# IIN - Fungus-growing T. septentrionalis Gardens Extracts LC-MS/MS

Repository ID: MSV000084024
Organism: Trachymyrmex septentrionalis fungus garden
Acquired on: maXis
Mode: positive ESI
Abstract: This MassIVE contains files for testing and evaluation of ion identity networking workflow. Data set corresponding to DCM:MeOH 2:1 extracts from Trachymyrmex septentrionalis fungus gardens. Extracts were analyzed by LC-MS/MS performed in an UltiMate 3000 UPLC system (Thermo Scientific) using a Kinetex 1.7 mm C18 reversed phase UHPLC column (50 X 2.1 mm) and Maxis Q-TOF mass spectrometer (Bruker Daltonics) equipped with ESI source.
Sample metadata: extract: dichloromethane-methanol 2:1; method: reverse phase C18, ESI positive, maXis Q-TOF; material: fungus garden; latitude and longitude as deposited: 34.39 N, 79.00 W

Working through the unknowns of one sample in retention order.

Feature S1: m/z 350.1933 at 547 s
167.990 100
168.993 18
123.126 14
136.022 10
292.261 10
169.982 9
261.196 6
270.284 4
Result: Ion formula probably C20H32NS2+. A better scan would help confirm this.

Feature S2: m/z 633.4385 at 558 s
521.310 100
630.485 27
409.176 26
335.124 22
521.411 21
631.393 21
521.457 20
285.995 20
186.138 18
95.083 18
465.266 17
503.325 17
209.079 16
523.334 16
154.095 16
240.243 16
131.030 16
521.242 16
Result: Unassigned.

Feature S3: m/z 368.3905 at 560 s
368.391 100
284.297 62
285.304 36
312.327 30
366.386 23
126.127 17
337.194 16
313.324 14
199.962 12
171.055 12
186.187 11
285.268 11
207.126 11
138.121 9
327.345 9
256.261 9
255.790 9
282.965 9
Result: Ion formula probably C24H50NO+. A better scan would help confirm this.

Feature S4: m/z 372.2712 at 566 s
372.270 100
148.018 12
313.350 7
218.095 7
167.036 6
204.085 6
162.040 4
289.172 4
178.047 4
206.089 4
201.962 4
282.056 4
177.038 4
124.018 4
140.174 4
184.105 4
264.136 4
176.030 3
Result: The ion is C24H38NS+. A better scan would help confirm this.

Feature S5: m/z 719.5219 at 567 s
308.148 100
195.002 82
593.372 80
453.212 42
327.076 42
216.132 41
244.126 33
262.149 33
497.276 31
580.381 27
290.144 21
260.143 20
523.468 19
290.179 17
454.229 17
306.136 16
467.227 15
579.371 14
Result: Ion formula probably C39H76O9P+.

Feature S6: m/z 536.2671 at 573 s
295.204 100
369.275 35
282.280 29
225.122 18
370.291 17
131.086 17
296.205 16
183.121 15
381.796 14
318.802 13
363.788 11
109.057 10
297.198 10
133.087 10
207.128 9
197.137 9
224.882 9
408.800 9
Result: Ion formula probably C28H42NO7S+.
Assigned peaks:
  131.086 C10H11+
  183.121 C11H19S+
  197.137 C12H21S+
  282.280 C18H36NO+
  295.204 C21H27O+

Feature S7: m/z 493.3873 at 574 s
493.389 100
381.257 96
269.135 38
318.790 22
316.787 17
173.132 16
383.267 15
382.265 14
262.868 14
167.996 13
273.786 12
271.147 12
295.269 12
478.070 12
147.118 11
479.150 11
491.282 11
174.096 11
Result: Ion formula probably C28H54NaO5+. A better scan would help confirm this. Much of the strong signal is not assigned to this ion.

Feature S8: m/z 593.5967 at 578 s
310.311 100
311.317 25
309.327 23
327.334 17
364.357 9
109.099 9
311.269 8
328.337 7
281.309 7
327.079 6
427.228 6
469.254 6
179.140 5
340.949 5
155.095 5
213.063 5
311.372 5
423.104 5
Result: Ion C38H77N2O2+, likely [M+H]+ of C38H76N2O2; structure open.
Assigned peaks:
  309.327 C20H41N2+
  310.311 C20H40NO+
  311.269 C18H35N2O2+
  327.334 C20H43N2O+
  364.357 C24H46NO+
Candidates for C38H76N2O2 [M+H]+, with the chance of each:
  CCCCCCCCCCCCCCCCCC(=O)NCCNC(=O)CCCCCCCCCCCCCCCCC: 0.48
  CC(C)CCCCCCCCCCCCCCC(=O)NCCNC(=O)CCCCCCCCCCCCCCC(C)C: 0.06
  something else: 0.46

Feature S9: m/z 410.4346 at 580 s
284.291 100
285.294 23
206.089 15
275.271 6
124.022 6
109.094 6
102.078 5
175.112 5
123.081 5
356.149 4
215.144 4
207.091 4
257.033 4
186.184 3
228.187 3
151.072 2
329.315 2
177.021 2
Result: The ion is C27H56NO+. A better scan would help confirm this. Much of the strong signal is not assigned to this ion.

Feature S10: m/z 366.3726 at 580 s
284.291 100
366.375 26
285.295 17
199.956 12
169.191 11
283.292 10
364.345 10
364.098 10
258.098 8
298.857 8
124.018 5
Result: The ion is C24H48NO+. A better scan would help confirm this. Much of the strong signal is not assigned to this ion.

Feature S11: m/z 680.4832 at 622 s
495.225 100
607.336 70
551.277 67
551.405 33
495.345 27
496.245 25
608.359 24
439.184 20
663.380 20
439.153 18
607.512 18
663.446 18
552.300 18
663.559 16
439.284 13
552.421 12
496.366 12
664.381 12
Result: Ion formula probably C42H67NO4P+. A better scan would help confirm this. Much of the strong signal is not assigned to this ion.

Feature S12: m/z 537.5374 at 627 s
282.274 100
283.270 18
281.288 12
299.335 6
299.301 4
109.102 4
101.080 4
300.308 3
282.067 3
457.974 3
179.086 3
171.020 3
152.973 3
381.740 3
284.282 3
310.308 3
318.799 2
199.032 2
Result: Ion formula probably C34H69N2O2+. Much of the strong signal is not assigned to this ion.

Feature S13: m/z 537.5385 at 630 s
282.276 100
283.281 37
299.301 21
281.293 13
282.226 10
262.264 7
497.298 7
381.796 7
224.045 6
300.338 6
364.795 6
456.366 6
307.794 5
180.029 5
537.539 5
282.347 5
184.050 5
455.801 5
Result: The ion is C34H69N2O2+. A better scan would help confirm this. Much of the strong signal is not assigned to this ion.

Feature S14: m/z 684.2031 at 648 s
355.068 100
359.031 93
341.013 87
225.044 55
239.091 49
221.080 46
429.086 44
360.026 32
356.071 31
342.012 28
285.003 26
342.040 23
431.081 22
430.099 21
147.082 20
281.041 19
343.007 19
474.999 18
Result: Reads as siloxane background ion.

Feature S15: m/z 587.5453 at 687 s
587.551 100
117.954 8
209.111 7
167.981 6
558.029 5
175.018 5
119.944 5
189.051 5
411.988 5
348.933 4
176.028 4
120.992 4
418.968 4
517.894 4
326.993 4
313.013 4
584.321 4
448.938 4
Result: Ion formula probably C36H72N2NaO2+. This ion alone may not settle the call.

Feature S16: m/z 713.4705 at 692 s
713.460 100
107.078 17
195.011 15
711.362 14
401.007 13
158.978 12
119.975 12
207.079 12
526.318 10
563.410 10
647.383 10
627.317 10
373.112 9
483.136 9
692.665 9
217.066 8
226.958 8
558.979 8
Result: Ion formula probably C37H71NaO9P+. This ion alone may not settle the call.

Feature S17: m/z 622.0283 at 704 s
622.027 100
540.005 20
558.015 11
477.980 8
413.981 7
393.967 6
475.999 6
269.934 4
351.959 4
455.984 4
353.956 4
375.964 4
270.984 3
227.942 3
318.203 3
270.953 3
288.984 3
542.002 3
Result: Neutral losses: CH2O2 + H2O to 558.015.

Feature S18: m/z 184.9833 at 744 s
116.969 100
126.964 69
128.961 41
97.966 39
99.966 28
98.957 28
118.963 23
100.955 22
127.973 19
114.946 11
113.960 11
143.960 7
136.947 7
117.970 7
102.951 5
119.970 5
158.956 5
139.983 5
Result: Reads as inorganic or metal-containing ion. A better scan would help confirm this.
